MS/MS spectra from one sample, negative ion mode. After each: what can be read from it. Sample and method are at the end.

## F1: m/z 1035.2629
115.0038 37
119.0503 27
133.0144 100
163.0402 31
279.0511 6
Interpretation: Best ion formula, uncertain: C46H51O27-. (p = 0.61). Collision energy 27.5.
Assigned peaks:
- 115.0038 C4H3O4-
- 119.0503 C8H7O-
- 133.0144 C4H5O5-
- 163.0402 C9H7O3-
- 279.0511 C13H11O7-

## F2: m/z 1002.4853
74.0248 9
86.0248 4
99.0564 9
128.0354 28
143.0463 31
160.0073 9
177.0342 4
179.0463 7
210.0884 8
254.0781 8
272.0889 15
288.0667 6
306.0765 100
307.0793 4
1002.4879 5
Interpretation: Fragments with one fitting formula: 143.0463 C5H7N2O3-, 128.0354 C5H6NO3-, 99.0564 C4H7N2O-, 74.0248 C2H4NO2-. Collision energy 27.5.

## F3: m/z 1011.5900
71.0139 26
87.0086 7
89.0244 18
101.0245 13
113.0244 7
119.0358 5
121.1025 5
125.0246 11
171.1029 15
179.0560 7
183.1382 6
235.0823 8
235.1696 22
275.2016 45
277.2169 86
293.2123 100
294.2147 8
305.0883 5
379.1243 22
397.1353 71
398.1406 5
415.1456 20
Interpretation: Fragments with one fitting formula: 171.1029 C9H15O3-, 125.0246 C6H5O3-, 113.0244 C5H5O3-, 101.0245 C4H5O3-, 89.0244 C3H5O3-, 87.0086 C3H3O3-, 71.0139 C3H3O2-. Collision energy 27.5.

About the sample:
Study organism: Raphanus sativus
MS platform: Q Exactive
Study: Reference metabolome of Raphanus sativus, several tissues, redundant spectra removed
